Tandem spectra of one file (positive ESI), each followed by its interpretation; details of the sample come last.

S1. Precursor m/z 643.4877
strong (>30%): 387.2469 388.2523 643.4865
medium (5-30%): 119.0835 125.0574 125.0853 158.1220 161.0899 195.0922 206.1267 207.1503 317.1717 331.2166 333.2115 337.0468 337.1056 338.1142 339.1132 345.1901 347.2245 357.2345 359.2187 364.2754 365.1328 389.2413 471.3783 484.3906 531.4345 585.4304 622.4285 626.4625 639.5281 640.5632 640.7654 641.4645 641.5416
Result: Ion formula probably C38H68NaO6+. This scan alone may not settle the call. Eluted at 675 s.

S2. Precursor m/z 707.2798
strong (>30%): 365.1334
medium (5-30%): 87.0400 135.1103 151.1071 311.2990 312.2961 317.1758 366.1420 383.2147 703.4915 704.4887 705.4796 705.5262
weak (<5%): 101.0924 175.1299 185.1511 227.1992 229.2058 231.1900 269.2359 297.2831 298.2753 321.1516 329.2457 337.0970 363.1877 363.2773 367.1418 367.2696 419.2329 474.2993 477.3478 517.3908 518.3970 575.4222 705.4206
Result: Ion formula probably C40H44NaO10+. Eluted at 613 s.
Assigned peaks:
  227.1992: C14H27O2+
  366.1420: C20H23NaO5+•

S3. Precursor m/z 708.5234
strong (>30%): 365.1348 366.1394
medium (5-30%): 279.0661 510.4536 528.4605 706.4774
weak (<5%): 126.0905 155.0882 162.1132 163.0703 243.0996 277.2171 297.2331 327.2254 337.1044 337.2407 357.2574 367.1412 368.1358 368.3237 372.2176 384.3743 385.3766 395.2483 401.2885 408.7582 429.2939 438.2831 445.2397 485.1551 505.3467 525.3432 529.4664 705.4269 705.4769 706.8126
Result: Ion formula probably C35H75NNaO11+. This ion alone may not settle the call. Eluted at 517 s.

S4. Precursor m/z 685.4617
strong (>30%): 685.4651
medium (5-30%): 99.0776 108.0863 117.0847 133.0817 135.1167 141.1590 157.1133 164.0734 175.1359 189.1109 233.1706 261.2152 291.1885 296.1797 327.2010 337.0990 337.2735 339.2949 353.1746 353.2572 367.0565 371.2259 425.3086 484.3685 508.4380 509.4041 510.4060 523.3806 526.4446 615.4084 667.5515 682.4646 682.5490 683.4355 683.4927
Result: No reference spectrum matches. No formula scored well. Fragments with one fitting formula: 135.1167 C10H15+. Eluted at 539 s.

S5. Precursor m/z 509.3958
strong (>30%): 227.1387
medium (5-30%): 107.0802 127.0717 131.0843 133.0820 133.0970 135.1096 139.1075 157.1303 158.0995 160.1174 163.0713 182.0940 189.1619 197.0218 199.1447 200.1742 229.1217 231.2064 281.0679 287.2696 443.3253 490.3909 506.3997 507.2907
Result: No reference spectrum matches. No formula scored well. Fragments with one fitting formula: 133.0970 C5H13N2O2+, 131.0843 C10H11+. Eluted at 658 s.

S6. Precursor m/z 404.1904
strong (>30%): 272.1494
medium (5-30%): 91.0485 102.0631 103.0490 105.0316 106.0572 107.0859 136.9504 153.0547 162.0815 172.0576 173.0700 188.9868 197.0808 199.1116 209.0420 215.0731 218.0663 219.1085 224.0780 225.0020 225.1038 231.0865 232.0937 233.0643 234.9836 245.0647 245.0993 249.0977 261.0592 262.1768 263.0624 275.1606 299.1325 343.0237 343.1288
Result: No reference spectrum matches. No formula scored well. Neutral losses: C5H8O4 to 272.1494. Fragments with one fitting formula: 153.0547 C8H9O3+, 107.0859 C8H11+. Eluted at 234 s.

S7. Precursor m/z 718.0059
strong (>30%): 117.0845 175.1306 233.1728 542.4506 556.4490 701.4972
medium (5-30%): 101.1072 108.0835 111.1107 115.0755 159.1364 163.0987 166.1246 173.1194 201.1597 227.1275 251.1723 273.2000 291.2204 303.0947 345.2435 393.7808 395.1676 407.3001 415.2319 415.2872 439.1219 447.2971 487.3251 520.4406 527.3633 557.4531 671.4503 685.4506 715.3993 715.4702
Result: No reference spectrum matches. No formula scored well. Fragments with one fitting formula: 115.0755 C6H11O2+, 101.1072 C5H13N2+. Eluted at 552 s.

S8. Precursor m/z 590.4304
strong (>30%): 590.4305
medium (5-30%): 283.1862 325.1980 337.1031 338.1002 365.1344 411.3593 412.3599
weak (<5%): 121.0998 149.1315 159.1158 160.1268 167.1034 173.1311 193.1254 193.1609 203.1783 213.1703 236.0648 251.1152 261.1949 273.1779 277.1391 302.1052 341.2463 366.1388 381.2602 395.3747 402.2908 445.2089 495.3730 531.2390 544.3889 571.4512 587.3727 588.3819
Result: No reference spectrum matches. No formula scored well. Neutral losses: C2H6O to 544.3889. Fragments with one fitting formula: 173.1311 C13H17+, 159.1158 C12H15+, 149.1315 C11H17+. Eluted at 482 s.

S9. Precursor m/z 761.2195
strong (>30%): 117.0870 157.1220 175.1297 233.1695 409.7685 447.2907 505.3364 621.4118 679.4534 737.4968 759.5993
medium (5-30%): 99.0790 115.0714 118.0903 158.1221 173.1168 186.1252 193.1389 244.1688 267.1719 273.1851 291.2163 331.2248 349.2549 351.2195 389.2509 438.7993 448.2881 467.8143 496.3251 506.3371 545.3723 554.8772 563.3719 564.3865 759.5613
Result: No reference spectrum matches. No formula scored well. Fragments with one fitting formula: 173.1168 C9H17O3+, 157.1220 C9H17O2+. Eluted at 716 s.

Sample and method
Organism: Homo sapiens
Instrument: maXis
Study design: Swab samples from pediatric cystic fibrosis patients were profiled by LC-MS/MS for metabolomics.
Sample: method: maXis LC-MS/MS; clinical group: pediatric cystic fibrosis
Study: Pediatric CF samples
Keywords: Cystic fibrosis, pediatric
MassIVE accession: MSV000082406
